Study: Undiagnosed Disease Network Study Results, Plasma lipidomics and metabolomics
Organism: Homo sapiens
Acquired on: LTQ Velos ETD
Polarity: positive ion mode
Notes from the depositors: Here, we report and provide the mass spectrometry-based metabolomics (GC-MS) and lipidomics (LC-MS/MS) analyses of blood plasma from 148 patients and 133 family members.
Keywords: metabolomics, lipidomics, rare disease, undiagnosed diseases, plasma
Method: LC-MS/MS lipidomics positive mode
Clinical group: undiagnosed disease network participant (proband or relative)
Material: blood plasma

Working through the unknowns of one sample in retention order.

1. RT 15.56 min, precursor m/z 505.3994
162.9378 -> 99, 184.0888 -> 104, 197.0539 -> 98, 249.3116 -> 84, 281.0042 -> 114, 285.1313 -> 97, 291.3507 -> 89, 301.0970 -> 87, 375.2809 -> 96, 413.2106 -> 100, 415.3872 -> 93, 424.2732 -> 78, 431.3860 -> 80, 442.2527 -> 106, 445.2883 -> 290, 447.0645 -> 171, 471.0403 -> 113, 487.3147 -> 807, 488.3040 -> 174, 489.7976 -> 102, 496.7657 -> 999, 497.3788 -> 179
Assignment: Tentative composition C30H53N2O4+. A better scan would help confirm this. Much of the strong signal is not assigned to this ion.

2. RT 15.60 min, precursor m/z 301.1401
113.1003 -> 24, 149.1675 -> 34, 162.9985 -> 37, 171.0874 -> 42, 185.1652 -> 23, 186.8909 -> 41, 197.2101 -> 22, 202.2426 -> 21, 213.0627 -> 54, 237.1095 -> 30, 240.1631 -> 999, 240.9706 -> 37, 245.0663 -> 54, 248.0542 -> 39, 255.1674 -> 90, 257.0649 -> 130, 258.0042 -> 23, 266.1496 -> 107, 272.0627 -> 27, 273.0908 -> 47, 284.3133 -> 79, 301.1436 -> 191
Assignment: Tentative composition C16H22NaO4+. A better scan would help confirm this. Much of the strong signal is not assigned to this ion.

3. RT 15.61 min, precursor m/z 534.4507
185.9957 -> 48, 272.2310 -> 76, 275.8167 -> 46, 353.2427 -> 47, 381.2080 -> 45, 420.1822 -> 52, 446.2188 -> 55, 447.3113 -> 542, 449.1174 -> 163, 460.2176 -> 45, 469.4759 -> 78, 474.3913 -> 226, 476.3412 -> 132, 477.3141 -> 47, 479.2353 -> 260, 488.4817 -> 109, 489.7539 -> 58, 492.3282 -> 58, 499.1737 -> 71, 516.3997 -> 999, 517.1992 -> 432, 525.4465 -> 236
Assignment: Tentative composition C33H60NO4+. Much of the strong signal is not assigned to this ion.

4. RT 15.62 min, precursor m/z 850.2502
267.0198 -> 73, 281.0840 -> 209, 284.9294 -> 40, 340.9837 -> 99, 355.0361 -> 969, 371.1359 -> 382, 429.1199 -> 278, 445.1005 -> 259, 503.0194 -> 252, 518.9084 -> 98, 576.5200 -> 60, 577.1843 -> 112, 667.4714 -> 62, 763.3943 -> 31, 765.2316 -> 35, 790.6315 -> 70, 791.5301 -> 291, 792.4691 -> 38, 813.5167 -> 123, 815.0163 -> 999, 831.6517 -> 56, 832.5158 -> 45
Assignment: Reads as siloxane background ion. A better scan would help confirm this. Confidence 0.93.

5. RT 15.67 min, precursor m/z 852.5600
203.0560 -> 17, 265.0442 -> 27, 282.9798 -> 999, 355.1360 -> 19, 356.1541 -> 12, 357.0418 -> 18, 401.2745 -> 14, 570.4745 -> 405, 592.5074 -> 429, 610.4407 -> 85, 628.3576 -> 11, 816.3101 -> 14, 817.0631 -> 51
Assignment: Tentative composition C43H83NO13P+. Another ion of the same compound would help confirm this. Confidence 0.76.
Peak formulas, by exact mass: 570.4745 C33H64NO6+

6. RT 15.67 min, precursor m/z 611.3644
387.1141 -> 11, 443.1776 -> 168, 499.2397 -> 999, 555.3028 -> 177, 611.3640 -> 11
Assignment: Tentative composition C40H52O3P+. Confidence 0.66.
Possible structures for C40H51O3P [M+H]+ (probability): 0.10 CC(C)(C)c1ccc(OP(Oc2ccc(-c3ccccc3)cc2)Oc2ccc(C(C)(C)C)cc2C(C)(C)C)c(C(C)(C)C)c1 (in silico) | 0.90 none of these
Peak formulas, by exact mass: 611.3640 C40H52O3P+ (precursor) | 555.3028 C36H44O3P+ (C4H8 lost) | 499.2397 C32H36O3P+ | 443.1776 C28H28O3P+

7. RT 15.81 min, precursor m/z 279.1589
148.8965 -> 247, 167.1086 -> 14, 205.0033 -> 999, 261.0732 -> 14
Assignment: Tentative composition C16H23O4+. Much of the strong signal is not assigned to this ion.

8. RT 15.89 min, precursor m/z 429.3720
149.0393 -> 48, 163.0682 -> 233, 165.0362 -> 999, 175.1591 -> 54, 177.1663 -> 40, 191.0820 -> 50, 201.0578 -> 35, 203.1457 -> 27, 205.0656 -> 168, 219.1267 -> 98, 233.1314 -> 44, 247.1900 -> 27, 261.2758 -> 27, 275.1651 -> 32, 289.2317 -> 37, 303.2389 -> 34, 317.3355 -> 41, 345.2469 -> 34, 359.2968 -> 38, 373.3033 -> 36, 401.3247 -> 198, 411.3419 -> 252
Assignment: The ion is C29H49O2+. A better scan would help confirm this. Much of the strong signal is not assigned to this ion.

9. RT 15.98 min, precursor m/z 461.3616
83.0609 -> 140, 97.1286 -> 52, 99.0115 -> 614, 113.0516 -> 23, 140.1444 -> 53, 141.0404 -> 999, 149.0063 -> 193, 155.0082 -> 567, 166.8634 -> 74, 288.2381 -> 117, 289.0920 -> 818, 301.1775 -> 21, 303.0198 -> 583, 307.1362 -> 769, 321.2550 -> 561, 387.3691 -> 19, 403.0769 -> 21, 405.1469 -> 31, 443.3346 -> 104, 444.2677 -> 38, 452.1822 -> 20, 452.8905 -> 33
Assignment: Tentative composition C29H49O4+. A better scan would help confirm this. Much of the strong signal is not assigned to this ion.

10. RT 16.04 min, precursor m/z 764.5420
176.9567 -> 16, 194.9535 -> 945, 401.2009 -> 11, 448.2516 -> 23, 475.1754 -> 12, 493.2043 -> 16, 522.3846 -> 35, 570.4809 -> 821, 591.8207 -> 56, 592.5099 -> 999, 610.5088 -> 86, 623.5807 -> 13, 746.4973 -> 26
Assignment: Tentative composition C40H79NO10P+. A better scan would help confirm this.

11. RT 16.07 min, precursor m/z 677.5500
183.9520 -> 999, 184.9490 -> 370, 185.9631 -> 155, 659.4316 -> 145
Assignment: Reads as inorganic or metal-containing ion. Confidence 0.80.

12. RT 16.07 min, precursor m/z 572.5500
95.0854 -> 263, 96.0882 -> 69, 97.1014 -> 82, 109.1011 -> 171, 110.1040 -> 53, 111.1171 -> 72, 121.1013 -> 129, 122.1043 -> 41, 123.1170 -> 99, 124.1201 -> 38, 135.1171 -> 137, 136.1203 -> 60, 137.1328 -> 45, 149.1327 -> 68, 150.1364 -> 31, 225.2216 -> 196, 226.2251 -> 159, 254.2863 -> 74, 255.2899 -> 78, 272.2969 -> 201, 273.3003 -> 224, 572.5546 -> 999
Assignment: Fragments with one fitting formula: 149.1327 C11H17+, 137.1328 C10H17+, 135.1171 C10H15+, 123.1170 C9H15+, 121.1013 C9H13+, 111.1171 C8H15+, 109.1011 C8H13+, 97.1014 C7H13+, 95.0854 C7H11+.

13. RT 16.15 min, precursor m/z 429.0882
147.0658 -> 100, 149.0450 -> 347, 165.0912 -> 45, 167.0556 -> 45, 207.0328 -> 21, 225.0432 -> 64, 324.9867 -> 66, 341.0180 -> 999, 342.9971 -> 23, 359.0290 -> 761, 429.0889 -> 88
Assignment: Reads as siloxane background ion. Confidence 0.95.

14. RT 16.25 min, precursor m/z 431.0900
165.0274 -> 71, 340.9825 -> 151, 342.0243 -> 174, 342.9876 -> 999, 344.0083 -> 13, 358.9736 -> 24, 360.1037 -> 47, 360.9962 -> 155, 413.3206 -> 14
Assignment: Reads as inorganic or metal-containing ion. A better scan would help confirm this. Confidence 0.78.

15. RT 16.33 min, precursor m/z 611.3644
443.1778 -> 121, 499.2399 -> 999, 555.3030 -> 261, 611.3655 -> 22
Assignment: Tentative composition C40H52O3P+. Class: Benzene and substituted derivatives. Confidence 0.66.
Possible structures for C40H51O3P [M+H]+ (probability): 0.10 CC(C)(C)c1ccc(OP(Oc2ccc(-c3ccccc3)cc2)Oc2ccc(C(C)(C)C)cc2C(C)(C)C)c(C(C)(C)C)c1 (in silico) | 0.90 none of these
Peak formulas, by exact mass: 611.3655 C40H52O3P+ (precursor) | 555.3030 C36H44O3P+ (C4H8 lost) | 499.2399 C32H36O3P+ | 443.1778 C28H28O3P+

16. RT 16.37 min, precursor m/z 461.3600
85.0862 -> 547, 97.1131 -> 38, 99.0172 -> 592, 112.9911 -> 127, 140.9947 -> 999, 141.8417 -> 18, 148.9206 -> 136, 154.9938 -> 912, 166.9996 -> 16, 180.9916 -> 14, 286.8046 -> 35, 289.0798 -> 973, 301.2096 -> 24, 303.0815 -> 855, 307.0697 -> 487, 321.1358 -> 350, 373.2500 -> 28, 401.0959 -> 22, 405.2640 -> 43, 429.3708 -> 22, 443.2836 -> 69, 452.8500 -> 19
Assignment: Tentative composition C29H49O4+. A better scan would help confirm this. Much of the strong signal is not assigned to this ion.

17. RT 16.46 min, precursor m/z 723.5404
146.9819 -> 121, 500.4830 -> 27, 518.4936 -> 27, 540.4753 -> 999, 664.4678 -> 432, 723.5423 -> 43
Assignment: Tentatively the lipid SM 34:2;O2 (C39H77N2O6P, [M+Na]+). Confidence 0.55.
Peak formulas, by exact mass: 723.5423 C39H77N2NaO6P+ (precursor) | 664.4678 C36H68NNaO6P+ (C3H9N lost) | 540.4753 C34H63NNaO2+ | 146.9819 C2H5NaO4P+

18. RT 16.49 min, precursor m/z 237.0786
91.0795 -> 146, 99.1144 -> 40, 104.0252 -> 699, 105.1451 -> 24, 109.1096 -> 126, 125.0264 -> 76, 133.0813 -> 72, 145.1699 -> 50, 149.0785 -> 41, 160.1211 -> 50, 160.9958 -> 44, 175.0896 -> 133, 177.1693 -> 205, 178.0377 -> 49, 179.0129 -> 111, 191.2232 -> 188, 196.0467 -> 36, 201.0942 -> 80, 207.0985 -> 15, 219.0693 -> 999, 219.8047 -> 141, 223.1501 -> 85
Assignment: [M+H]+ of C12H13ClN2O; best candidate, uncertain: reproxalap, CC(C)(O)c1nc2ccc(Cl)cc2cc1N. Confidence 0.57.
Possible structures for C12H13ClN2O [M+H]+ (probability): 0.57 reproxalap, CC(C)(O)c1nc2ccc(Cl)cc2cc1N | 0.43 none of these
Peak formulas, by exact mass: 219.0693 C12H12ClN2+ (H2O lost) | 179.0129 C9H6ClNO+• | 104.0252 C4H7ClN+

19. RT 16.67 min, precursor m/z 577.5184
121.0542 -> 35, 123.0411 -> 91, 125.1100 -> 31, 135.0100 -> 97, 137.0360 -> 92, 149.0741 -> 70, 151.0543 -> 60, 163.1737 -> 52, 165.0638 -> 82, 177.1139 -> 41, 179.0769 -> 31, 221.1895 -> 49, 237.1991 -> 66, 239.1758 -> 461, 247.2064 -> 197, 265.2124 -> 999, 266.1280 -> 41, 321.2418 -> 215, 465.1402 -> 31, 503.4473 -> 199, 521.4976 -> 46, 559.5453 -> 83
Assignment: Tentative composition C37H69O4+. Much of the strong signal is not assigned to this ion.

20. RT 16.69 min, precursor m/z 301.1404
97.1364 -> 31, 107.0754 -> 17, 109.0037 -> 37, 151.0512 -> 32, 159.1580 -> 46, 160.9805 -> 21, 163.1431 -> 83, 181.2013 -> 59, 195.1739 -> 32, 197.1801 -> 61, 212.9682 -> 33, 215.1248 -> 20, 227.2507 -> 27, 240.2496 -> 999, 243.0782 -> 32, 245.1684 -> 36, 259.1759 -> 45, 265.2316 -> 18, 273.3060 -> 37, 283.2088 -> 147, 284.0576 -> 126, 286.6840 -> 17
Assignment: Tentative composition C16H22NaO4+. A better scan would help confirm this. Much of the strong signal is not assigned to this ion.

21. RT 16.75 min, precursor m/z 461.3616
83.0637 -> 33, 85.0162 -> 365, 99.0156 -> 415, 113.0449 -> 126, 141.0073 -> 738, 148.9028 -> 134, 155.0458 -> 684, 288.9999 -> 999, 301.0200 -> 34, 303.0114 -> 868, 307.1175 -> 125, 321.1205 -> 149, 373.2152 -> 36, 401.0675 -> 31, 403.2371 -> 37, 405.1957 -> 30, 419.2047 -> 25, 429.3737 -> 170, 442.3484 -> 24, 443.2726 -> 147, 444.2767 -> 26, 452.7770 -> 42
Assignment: Tentative composition C29H49O4+. A better scan would help confirm this. Much of the strong signal is not assigned to this ion.

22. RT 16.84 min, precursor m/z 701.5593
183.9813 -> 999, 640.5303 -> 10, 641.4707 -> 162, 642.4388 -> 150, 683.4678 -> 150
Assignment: Tentative composition C39H78N2O6P+. A better scan would help confirm this. Much of the strong signal is not assigned to this ion.
